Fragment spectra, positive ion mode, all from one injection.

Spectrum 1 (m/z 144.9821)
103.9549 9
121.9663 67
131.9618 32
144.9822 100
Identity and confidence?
Likely inorganic or metal-containing ion. Retention time: 549 s.

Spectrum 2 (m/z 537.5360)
228.1193 8
281.2944 16 C18H37N2+
282.2770 100 C18H36NO+
283.2802 22
299.3080 28 C18H39N2O+
300.3063 6
537.5333 99 C34H69N2O2+ precursor
Identity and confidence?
Tentatively N-[2-(hexadecanoylamino)ethyl]hexadecanamide, CCCCCCCCCCCCCCCC(=O)NCCNC(=O)CCCCCCCCCCCCCCC or a related isomer (C34H68N2O2, [M+H]+). Likely class: Fatty Acyls. A better scan would help confirm this. Retention time: 528 s.
Chance of each structure for C34H68N2O2 [M+H]+: N-[2-(hexadecanoylamino)ethyl]hexadecanamide, CCCCCCCCCCCCCCCC(=O)NCCNC(=O)CCCCCCCCCCCCCCC 0.63; other 0.37

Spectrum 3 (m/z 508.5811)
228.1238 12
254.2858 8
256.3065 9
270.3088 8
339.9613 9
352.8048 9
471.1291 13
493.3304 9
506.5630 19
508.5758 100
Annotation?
Tentative composition C35H74N+. Retention time: 519 s.

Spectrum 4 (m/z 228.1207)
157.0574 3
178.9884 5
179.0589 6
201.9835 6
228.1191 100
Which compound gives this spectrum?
Ion formula C9H19NNaO4+; adduct and structure open. This ion alone may not settle the call. Retention time: 515 s.

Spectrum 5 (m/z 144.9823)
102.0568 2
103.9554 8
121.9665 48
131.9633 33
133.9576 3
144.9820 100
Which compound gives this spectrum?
Likely inorganic or metal-containing ion. Retention time: 516 s.

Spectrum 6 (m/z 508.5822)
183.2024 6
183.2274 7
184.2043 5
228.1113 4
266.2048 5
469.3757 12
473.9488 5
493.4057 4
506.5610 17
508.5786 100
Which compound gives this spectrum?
Tentative composition C35H74N+. Retention time: 576 s.

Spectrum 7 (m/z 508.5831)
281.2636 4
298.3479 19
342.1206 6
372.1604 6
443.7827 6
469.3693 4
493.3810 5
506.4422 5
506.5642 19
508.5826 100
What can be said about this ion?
Tentative composition C35H74N+. Retention time: 565 s.

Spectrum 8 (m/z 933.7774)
261.2260 29
525.4596 28
598.4896 24
599.4985 81 C39H67O4+
618.5162 40
710.9866 24
873.6351 39
879.7438 100 C57H99O6+ (3 H2O lost)
880.7385 58
881.7570 37
Identity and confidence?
Tentative composition C57H105O9+. Retention time: 568 s.

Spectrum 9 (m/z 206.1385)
103.0737 3 C5H11O2+
125.0803 5
144.1038 4
170.1220 10
170.1648 2
171.1228 3
188.1276 36 C9H18NO3+ (H2O lost)
206.1382 100 C9H20NO4+ precursor
What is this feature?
Tentatively Dexpanthenol, CC(C)(CO)C(O)C(=O)NCCCO (C9H19NO4, [M+H]+). A better scan would help confirm this. Retention time: 541 s.
Chance of each structure for C9H19NO4 [M+H]+: Dexpanthenol, CC(C)(CO)C(O)C(=O)NCCCO 0.70; 2,2-dihydroxy-N-(3-hydroxypropyl)-3,3-dimethylbutanamide, CC(C)(C)C(O)(O)C(=O)NCCCO 0.03; CC(O)CNC(=O)C(O)C(C)(C)CO (in silico) 0.03; other 0.24

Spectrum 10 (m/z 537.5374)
281.2916 17 C18H37N2+
282.2776 100 C18H36NO+
283.2816 17
299.3046 18 C18H39N2O+
300.3093 5
537.5386 54 C34H69N2O2+ precursor
Identity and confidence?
Tentatively N-[2-(hexadecanoylamino)ethyl]hexadecanamide, CCCCCCCCCCCCCCCC(=O)NCCNC(=O)CCCCCCCCCCCCCCC or a related isomer (C34H68N2O2, [M+H]+). Likely class: Fatty Acyls. Retention time: 529 s.
Chance of each structure for C34H68N2O2 [M+H]+: N-[2-(hexadecanoylamino)ethyl]hexadecanamide, CCCCCCCCCCCCCCCC(=O)NCCNC(=O)CCCCCCCCCCCCCCC 0.68; other 0.32

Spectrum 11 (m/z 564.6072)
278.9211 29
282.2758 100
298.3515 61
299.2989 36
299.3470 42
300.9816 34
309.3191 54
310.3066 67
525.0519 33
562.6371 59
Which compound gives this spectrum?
Tentative composition C38H78NO+. Retention time: 542 s.

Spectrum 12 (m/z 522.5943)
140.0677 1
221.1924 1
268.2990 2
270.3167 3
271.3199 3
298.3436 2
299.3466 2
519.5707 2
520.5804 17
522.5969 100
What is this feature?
Tentative composition C36H76N+. A better scan would help confirm this. Retention time: 567 s.

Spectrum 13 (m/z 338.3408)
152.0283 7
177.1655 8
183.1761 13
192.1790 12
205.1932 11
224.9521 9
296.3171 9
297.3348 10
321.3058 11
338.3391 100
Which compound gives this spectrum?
Tentative composition C22H44NO+. A better scan would help confirm this. Retention time: 536 s.

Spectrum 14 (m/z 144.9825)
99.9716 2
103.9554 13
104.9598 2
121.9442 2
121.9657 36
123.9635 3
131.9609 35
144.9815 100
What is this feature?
Tentative composition C5H2N2NaS+. A better scan would help confirm this. Retention time: 513 s.

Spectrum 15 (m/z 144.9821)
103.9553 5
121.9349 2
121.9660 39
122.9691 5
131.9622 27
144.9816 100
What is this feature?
Likely inorganic or metal-containing ion. Retention time: 551 s.

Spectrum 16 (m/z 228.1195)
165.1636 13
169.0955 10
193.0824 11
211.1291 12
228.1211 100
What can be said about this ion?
Ion formula C9H19NNaO4+; adduct and structure open. This ion alone may not settle the call. Retention time: 513 s.

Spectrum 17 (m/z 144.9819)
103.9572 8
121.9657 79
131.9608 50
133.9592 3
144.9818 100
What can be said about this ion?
Likely inorganic or metal-containing ion. Retention time: 517 s.

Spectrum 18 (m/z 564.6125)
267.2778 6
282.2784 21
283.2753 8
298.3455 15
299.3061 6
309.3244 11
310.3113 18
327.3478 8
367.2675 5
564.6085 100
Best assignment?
Candidate ion formulas, none certain: C38H78NO+ 0.11. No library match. Retention time: 535 s.

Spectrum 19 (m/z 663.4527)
228.1181 18
327.0772 15
439.2004 32 C26H32O4P+
440.2077 19
495.2635 46 C30H40O4P+
496.2696 19
551.3253 34 C34H48O4P+
552.3310 16
607.3982 16
663.4508 100 C42H64O4P+ precursor
Identity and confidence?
Tentatively Tris(2,4-di-tert-butylphenyl)phosphate, CC(C)(C)c1ccc(OP(=O)(Oc2ccc(C(C)(C)C)cc2C(C)(C)C)Oc2ccc(C(C)(C)C)cc2C(C)(C)C)c(C(C)(C)C)c1 (C42H63O4P, [M+H]+). Likely class: Organic phosphoric acids and derivatives. Retention time: 569 s.
Chance of each structure for C42H63O4P [M+H]+: Tris(2,4-di-tert-butylphenyl)phosphate, CC(C)(C)c1ccc(OP(=O)(Oc2ccc(C(C)(C)C)cc2C(C)(C)C)Oc2ccc(C(C)(C)C)cc2C(C)(C)C)c(C(C)(C)C)c1 0.52; tris(2,6-ditert-butylphenyl) phosphate, CC(C)(C)c1cccc(C(C)(C)C)c1OP(=O)(Oc1c(C(C)(C)C)cccc1C(C)(C)C)Oc1c(C(C)(C)C)cccc1C(C)(C)C 0.06; tris(2,5-ditert-butylphenyl) phosphate, CC(C)(C)c1ccc(C(C)(C)C)c(OP(=O)(Oc2cc(C(C)(C)C)ccc2C(C)(C)C)Oc2cc(C(C)(C)C)ccc2C(C)(C)C)c1 0.03; other 0.39

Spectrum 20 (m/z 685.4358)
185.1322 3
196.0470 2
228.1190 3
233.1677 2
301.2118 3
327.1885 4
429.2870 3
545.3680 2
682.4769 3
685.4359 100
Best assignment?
Ion formula C42H63NaO4P+; adduct and structure open. This ion alone may not settle the call. Retention time: 567 s.

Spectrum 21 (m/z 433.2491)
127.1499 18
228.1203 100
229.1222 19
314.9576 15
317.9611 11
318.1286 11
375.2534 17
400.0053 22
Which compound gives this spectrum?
Tentatively Dexpanthenol, CC(C)(CO)C(O)C(=O)NCCCO (C9H19NO4, [2M+Na]+). This ion alone may not settle the call. Retention time: 548 s.

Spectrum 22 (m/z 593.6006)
228.1200 29
309.3250 15 C20H41N2+
310.3092 100 C20H40NO+
311.3090 28 C19H39N2O+
327.3346 12 C20H43N2O+
499.3897 10
575.5889 12 C38H75N2O+ (H2O lost)
575.6391 11
590.4070 11
593.5990 57 C38H77N2O2+ precursor
Best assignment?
Tentative composition C38H77N2O2+. Retention time: 561 s.
Chance of each structure for C38H76N2O2 [M+H]+: CCCCCCCCCCCCCCCCCC(=O)NCCNC(=O)CCCCCCCCCCCCCCCCC 0.38; CC(C)CCCCCCCCCCCCCCC(=O)NCCNC(=O)CCCCCCCCCCCCCCC(C)C 0.05; other 0.57

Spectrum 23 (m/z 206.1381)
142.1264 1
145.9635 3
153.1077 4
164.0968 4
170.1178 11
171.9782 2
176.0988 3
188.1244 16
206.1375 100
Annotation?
C9H20NO4+; most likely C9H19NO4 as [M+H]+. No structure assigned. Retention time: 579 s.

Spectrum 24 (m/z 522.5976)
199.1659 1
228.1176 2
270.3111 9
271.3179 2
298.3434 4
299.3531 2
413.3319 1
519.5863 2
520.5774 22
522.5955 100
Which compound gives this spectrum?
Tentative composition C36H76N+. Retention time: 566 s.

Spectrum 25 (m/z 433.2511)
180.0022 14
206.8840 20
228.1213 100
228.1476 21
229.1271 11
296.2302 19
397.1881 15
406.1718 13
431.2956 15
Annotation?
Tentatively Dexpanthenol, CC(C)(CO)C(O)C(=O)NCCCO (C9H19NO4, [2M+Na]+). This ion alone may not settle the call. Retention time: 537 s.

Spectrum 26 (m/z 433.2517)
181.1341 13 C10H17N2O+
226.1062 10
228.1197 100 C9H19NNaO4+
229.1200 15
230.0823 9
273.0705 13
283.0857 9
320.0232 8
431.2857 12
What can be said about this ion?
Tentatively Dexpanthenol, CC(C)(CO)C(O)C(=O)NCCCO (C9H19NO4, [2M+Na]+). This ion alone may not settle the call. Retention time: 555 s.

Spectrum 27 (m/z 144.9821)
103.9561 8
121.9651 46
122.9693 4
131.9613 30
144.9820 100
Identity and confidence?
Likely inorganic or metal-containing ion. Retention time: 547 s.

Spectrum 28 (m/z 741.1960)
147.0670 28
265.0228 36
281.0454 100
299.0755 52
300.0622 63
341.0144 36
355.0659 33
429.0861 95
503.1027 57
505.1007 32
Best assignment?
Likely siloxane background ion. A better scan would help confirm this. Retention time: 547 s.

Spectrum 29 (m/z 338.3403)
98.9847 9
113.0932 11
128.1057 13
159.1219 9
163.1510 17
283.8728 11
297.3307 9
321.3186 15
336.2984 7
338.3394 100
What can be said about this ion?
Tentative composition C22H44NO+. A better scan would help confirm this. Retention time: 539 s.

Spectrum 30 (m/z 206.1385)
76.0749 11 C3H10NO+
102.0539 10 C4H8NO2+ (piece *C(=O)NCCCO)
103.0730 3
105.0763 4
113.0637 6
142.1209 3 C8H16NO+ (CH2O2 + H2O lost)
170.1177 9 C9H16NO2+ (2 H2O lost)
188.1318 6
189.1289 3
206.1375 100 C9H20NO4+ precursor
What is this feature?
[M+H]+ of C9H19NO4, probably Dexpanthenol, CC(C)(CO)C(O)C(=O)NCCCO. Likely class: Fatty Acyls. Retention time: 510 s.
Chance of each structure for C9H19NO4 [M+H]+: Dexpanthenol, CC(C)(CO)C(O)C(=O)NCCCO 0.81; other 0.19

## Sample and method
Organism: Homo sapiens
MS platform: maXis
Preparation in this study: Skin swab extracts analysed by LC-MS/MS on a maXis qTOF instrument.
Material: skin swab extract
Project: skin swabs
Accession: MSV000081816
